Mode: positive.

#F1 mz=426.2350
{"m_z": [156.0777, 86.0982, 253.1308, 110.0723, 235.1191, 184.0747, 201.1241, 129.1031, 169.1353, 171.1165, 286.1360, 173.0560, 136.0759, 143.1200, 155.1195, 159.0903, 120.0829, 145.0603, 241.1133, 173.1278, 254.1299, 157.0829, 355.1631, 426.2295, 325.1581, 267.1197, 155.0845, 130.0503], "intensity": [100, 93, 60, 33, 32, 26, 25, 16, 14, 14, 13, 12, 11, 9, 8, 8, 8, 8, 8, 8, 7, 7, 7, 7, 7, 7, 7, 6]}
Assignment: Low-mass fragments fit 169.1353 C9H17N2O+, 155.1195 C8H15N2O+, 145.0603 C5H9N2O3+, 130.0503 C5H8NO3+. It comes off at 3.3 min.

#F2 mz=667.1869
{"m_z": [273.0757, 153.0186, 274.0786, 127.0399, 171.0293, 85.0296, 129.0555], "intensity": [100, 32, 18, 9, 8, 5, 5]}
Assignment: Likely 6''-O-Malonylnaringin, CC1OC(OC2C(Oc3cc(O)c4c(c3)OC(c3ccc(O)cc3)CC4=O)OC(COC(=O)CC(=O)O)C(O)C2O)C(O)C(O)C1O or a close isomer (C30H34O17, [M+H]+). Confidence 0.72. It comes off at 3.8 min.
Possible structures for C30H34O17 [M+H]+ (probability): 6''-O-Malonylnaringin, CC1OC(OC2C(Oc3cc(O)c4c(c3)OC(c3ccc(O)cc3)CC4=O)OC(COC(=O)CC(=O)O)C(O)C2O)C(O)C(O)C1O (0.72) | other (0.28)
Peak assignments: 273.0757: C15H13O5+ | 171.0293: C7H7O5+ | 153.0186: C7H5O4+ | 129.0555: C6H9O3+ | 127.0399: C6H7O3+ | 85.0296: C4H5O2+

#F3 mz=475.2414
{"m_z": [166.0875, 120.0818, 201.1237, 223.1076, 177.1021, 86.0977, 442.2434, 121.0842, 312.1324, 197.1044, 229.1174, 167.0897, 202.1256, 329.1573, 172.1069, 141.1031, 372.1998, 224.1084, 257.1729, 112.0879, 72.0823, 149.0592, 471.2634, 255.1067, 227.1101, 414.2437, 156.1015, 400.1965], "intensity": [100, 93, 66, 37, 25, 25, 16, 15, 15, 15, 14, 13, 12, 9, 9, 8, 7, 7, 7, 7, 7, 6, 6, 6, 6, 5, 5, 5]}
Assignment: Low-mass fragments fit 120.0818 C8H10N+, 86.0977 C5H12N+, 72.0823 C4H10N+. Often a marker: 120.0818 (phenylalanine immonium), 86.0977 (leucine or isoleucine immonium); isomers are possible. It comes off at 3.3 min.

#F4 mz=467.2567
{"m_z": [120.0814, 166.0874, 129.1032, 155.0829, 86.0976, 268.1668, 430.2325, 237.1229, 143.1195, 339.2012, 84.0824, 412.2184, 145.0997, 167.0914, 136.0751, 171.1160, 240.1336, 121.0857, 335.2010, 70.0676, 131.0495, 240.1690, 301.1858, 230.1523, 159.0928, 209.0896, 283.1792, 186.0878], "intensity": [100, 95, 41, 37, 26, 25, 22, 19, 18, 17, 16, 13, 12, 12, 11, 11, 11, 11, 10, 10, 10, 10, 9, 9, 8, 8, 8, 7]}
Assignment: Low-mass fragments fit 143.1195 C7H15N2O+, 120.0814 C8H10N+, 86.0976 C5H12N+. Often a marker: 120.0814 (phenylalanine immonium), 86.0976 (leucine or isoleucine immonium); isomers are possible. It comes off at 3.3 min.

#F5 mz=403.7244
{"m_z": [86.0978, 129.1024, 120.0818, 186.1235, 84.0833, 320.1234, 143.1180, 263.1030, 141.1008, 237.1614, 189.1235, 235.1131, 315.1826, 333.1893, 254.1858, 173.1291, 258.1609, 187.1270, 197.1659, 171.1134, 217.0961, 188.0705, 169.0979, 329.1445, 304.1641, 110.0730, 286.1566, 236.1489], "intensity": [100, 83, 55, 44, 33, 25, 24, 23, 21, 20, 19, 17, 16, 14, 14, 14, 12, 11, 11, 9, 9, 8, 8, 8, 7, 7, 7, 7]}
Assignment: Low-mass fragments fit 120.0818 C8H10N+, 86.0978 C5H12N+. Often a marker: 120.0818 (phenylalanine immonium), 86.0978 (leucine or isoleucine immonium); isomers are possible. It comes off at 3.3 min.

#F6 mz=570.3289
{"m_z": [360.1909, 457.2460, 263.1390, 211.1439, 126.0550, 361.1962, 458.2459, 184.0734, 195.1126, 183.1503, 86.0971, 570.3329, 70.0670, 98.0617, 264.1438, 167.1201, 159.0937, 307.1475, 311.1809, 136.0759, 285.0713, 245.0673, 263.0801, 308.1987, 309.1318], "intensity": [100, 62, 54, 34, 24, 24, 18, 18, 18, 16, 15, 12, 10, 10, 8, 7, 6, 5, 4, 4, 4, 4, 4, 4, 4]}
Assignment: Likely formula C30H43N5O6 ([M+H]+, ion C30H44N5O6+). Confidence 0.85. It comes off at 3.6 min.
Possible structures for C30H43N5O6 [M+H]+ (probability): CC(C)CC(N)C(=O)N1CCCC1C(=O)N1CCCC1C(=O)N1CCCC1C(=O)NC(Cc1ccccc1)C(=O)O (0.30) | CCC(C)C(N)C(=O)N1CCCC1C(=O)N1CCCC1C(=O)N1CCCC1C(=O)NC(Cc1ccccc1)C(=O)O (in silico) (0.07) | other (0.63)
Peak assignments: 570.3329: C30H44N5O6+ (precursor) | 458.2459: C28H32N3O3+ (loss of C2H12N2O3) | 457.2460: C24H33N4O5+ (loss of C6H11NO) | 311.1809: C24H23+ | 308.1987: C16H26N3O3+ | 263.1390: C14H19N2O3+ | 245.0673: C11H9N4O3+ | 211.1439: C11H19N2O2+ | 195.1126: C10H15N2O2+ | 183.1503: C10H19N2O+ | 136.0759: C8H10NO+ | 126.0550: C6H8NO2+ | 86.0971: C5H12N+

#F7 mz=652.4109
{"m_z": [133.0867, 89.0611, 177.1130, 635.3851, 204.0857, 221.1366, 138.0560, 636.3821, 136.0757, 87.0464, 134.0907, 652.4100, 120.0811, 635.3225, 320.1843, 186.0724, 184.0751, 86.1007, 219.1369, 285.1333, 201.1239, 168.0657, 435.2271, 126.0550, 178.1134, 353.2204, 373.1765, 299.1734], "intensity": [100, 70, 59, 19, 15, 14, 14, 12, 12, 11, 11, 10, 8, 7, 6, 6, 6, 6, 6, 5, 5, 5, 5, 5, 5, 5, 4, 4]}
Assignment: Likely HO-PEG14-OH, OCCOCCOCCOCCOCCOCCOCCOCCOCCOCCOCCOCCOCCOCCO (C28H58O15, [M+NH4]+). Likely class: Organooxygen compounds. Confidence 0.82. It comes off at 3.5 min.
Possible structures for C28H58O15 [M+NH4]+ (probability): HO-PEG14-OH, OCCOCCOCCOCCOCCOCCOCCOCCOCCOCCOCCOCCOCCOCCO (0.82) | other (0.18)
Peak assignments: 652.4100: C28H62NO15+ (precursor) | 636.3821: C27H58NO15+ (loss of CH4) | 635.3851: C28H59O15+ (loss of NH3) | 285.1333: C14H21O6+ | 204.0857: C8H14NO5+ | 184.0751: C12H10NO+ | 177.1130: C8H17O4+ (piece *CCOCCOCCOCCO) | 168.0657: C8H10NO3+ | 133.0867: C6H13O3+ (piece *CCOCCOCCO) | 89.0611: C4H9O2+ (piece *CCOCCO)

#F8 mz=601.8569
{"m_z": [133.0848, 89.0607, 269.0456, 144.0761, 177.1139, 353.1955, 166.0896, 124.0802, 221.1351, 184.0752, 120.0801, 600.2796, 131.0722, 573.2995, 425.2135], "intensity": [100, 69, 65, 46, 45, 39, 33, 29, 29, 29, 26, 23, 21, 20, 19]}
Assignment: Low-mass fragments fit 144.0761 C5H10N3O2+, 89.0607 C4H9O2+. Often a marker: 89.0607 (polyethylene glycol unit); isomers are possible. It comes off at 4.2 min.

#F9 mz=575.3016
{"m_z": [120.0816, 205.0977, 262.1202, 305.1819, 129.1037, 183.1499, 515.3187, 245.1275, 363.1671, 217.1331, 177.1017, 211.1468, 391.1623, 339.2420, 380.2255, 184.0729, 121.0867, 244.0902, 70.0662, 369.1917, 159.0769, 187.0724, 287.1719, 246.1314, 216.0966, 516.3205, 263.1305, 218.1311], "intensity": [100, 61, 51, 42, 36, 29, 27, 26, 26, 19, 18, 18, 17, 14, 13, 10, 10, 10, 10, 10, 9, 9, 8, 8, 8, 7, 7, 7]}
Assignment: Low-mass fragments fit 129.1037 C6H13N2O+, 120.0816 C8H10N+, 70.0662 C4H8N+. Often a marker: 120.0816 (phenylalanine immonium); isomers are possible. It comes off at 3.4 min.

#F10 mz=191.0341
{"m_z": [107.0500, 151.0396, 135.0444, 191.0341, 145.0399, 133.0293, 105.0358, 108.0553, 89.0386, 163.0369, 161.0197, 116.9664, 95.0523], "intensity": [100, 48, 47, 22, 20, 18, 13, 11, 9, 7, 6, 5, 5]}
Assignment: Likely formula C10H6O4 ([M+H]+, ion C10H7O4+). Confidence 0.88. It comes off at 3.7 min.
Possible structures for C10H6O4 [M+H]+ (probability): Ayapin, O=c1ccc2cc3c(cc2o1)OCO3 (0.32) | 4-hydroxy-1-benzofuran-2,7-dicarbaldehyde, O=Cc1cc2c(O)ccc(C=O)c2o1 (0.05) | C=C1C(=O)Oc2ccc(cc2)OC1=O (0.04) | other (0.59)
Peak assignments: 191.0341: C10H7O4+ (precursor) | 135.0444: C8H7O2+ (loss of C2O2) | 133.0293: C8H5O2+ (loss of C2H2O2) | 107.0500: C7H7O+ (loss of C3O3) | 89.0386: C7H5+ (loss of C3H2O4)

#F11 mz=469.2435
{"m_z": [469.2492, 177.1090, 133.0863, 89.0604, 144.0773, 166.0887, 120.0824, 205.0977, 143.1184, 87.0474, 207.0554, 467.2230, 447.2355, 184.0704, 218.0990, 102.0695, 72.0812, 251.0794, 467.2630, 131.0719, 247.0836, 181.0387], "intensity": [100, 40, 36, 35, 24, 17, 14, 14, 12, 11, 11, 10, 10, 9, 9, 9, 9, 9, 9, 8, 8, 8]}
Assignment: Likely formula C25H32N4O5 ([M+H]+, ion C25H33N4O5+). A better scan would help confirm this. Confidence 0.88. It comes off at 3.9 min.
Possible structures for C25H32N4O5 [M+H]+ (probability): CC(C)C(N)C(=O)NCC(=O)NC(Cc1ccccc1)C(=O)NC(Cc1ccccc1)C(=O)O (0.37) | CCCC(N)C(=O)NCC(=O)NC(Cc1ccccc1)C(=O)NC(Cc1ccccc1)C(=O)O (0.07) | other (0.56)
Peak assignments: 469.2492: C25H33N4O5+ (precursor) | 251.0794: C10H11N4O4+ | 247.0836: C11H11N4O3+ | 207.0554: C13H7N2O+ | 205.0977: C11H13N2O2+ | 144.0773: C5H10N3O2+ | 143.1184: C7H15N2O+ | 131.0719: C6H11O3+ | 120.0824: C8H10N+ | 72.0812: C4H10N+

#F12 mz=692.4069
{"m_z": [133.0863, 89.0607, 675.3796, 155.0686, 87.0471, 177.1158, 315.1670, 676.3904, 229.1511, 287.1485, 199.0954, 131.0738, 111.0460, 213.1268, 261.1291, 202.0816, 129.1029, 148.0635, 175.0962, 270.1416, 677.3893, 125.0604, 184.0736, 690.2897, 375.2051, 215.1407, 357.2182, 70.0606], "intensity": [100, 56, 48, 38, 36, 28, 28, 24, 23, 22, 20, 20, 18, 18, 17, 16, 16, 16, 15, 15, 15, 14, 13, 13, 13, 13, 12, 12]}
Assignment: Ion formula C30H62NO16+; adduct and structure open. A better scan would help confirm this. Confidence 0.90. It comes off at 3.5 min.
Peak assignments: 675.3796: C30H59O16+ (loss of NH3) | 315.1670: C12H27O9+ | 287.1485: C14H23O6+ | 261.1291: C19H17O+ | 213.1268: C15H17O+ | 175.0962: C8H15O4+ | 133.0863: C6H13O3+ | 125.0604: C7H9O2+ | 89.0607: C4H9O2+

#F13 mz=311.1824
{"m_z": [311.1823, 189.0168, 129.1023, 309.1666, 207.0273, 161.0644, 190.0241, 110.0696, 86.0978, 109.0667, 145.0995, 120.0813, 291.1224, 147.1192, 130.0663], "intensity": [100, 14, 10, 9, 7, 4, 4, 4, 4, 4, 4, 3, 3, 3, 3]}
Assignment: Low-mass fragments fit 120.0813 C8H10N+, 86.0978 C5H12N+. Often a marker: 120.0813 (phenylalanine immonium), 86.0978 (leucine or isoleucine immonium); isomers are possible. It comes off at 3.3 min.

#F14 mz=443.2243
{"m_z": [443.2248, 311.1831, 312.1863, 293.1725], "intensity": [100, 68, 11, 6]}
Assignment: Ion formula probably C20H36NaO9+. This ion alone may not settle the call. Confidence 0.78. It comes off at 3.7 min.
Peak assignments: 443.2248: C20H36NaO9+ (precursor) | 311.1831: C15H28NaO5+ (loss of C5H8O4) | 293.1725: C15H26NaO4+ (loss of C5H10O5)

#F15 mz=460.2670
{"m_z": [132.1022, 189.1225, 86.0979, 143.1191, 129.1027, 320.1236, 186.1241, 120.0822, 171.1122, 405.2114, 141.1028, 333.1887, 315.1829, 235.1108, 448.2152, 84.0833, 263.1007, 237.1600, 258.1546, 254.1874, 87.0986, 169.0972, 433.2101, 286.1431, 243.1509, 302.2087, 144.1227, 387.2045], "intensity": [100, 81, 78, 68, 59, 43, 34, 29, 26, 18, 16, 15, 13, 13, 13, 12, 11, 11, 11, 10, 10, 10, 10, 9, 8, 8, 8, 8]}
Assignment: Low-mass fragments fit 143.1191 C7H15N2O+, 120.0822 C8H10N+, 86.0979 C5H12N+. Often a marker: 120.0822 (phenylalanine immonium), 86.0979 (leucine or isoleucine immonium); isomers are possible. It comes off at 3.9 min.

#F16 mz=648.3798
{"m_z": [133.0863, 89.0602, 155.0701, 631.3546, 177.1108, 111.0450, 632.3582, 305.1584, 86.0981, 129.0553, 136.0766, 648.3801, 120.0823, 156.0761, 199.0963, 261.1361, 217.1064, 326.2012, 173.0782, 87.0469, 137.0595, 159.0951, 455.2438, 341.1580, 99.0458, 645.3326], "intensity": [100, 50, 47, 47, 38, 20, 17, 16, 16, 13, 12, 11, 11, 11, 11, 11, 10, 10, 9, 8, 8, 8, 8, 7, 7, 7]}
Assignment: Likely formula C28H54O15 ([M+NH4]+, ion C28H58NO15+). Confidence 0.90. It comes off at 3.4 min.
Possible structures for C28H54O15 [M+NH4]+ (probability): OCCOCCOCCOCCOCCOCCOC1COC2C(OCCOCCOCCOCCOCCO)COC12 (in silico) (0.08) | O=C(O)CCCCC(=O)OCCOCCOCCOCCOCCOCCOCCOCCOCCOCCOCCO (0.05) | other (0.87)
Peak assignments: 648.3801: C28H58NO15+ (precursor) | 631.3546: C28H55O15+ (loss of NH3) | 341.1580: C17H25O7+ | 305.1584: C14H25O7+ | 217.1064: C10H17O5+ | 199.0963: C10H15O4+ | 155.0701: C8H11O3+ | 137.0595: C8H9O2+ | 133.0863: C6H13O3+ | 129.0553: C6H9O3+ | 111.0450: C6H7O2+ | 89.0602: C4H9O2+

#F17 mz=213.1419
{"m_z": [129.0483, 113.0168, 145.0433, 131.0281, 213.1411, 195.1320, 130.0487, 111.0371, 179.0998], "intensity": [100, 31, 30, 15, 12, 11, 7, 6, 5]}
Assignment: Precursor loses H2O to 195.1320. Candidate ion formulas, none certain: C11H21N2S+ (score 0.13, explains 35%). It comes off at 3.9 min.

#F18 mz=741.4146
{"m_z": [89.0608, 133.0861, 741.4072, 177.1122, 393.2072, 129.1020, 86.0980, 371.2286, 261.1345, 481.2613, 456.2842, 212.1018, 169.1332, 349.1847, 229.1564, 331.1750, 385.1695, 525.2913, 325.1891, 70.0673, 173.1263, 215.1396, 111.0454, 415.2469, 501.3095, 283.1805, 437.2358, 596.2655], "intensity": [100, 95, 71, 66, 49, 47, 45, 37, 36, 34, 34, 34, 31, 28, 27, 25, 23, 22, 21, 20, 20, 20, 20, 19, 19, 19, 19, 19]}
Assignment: Low-mass fragments fit 111.0454 C6H7O2+, 89.0608 C4H9O2+, 86.0980 C5H12N+. Often a marker: 89.0608 (polyethylene glycol unit); isomers are possible. It comes off at 4.1 min.

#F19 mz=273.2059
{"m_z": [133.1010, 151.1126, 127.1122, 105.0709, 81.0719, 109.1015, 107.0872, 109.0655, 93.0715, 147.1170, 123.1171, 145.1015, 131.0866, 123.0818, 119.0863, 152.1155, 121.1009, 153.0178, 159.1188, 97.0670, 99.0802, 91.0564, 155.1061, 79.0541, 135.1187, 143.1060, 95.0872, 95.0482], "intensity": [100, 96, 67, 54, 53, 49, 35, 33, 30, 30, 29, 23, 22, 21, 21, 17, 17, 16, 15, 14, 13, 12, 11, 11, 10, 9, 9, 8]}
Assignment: Ion formula probably C15H29O4+. Confidence 0.55. It comes off at 3.6 min.
Peak assignments: 155.1061: C9H15O2+ (loss of C6H14O2) | 147.1170: C11H15+ (loss of C4H14O4) | 145.1015: C11H13+ (loss of C4H16O4) | 143.1060: C8H15O2+ (loss of C7H14O2) | 133.1010: C10H13+ (loss of C5H16O4) | 131.0866: C10H11+ (loss of C5H18O4) | 127.1122: C8H15O+ (loss of C7H14O3) | 123.1171: C9H15+ (loss of C6H14O4) | 123.0818: C8H11O+ (loss of C7H18O3) | 121.1009: C9H13+ (loss of C6H16O4) | 119.0863: C9H11+ (loss of C6H18O4) | 109.1015: C8H13+ (loss of C7H16O4) | 109.0655: C7H9O+ (loss of C8H20O3) | 105.0709: C8H9+ (loss of C7H20O4) | 99.0802: C6H11O+ (loss of C9H18O3) | 95.0482: C6H7O+ (loss of C9H22O3) | 93.0715: C7H9+ (loss of C8H20O4) | 79.0541: C6H7+ (loss of C9H22O4)

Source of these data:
Source given for the study: food metagenome
Mass spectrometer: maXis
Preparation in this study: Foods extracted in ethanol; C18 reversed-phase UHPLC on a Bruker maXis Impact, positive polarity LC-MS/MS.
Dose: 10x dilution
Extract: ethanol
Material: food
Method: C18 RP-UHPLC, positive mode, maXis Impact
Project: FOOD Project - Plate 1
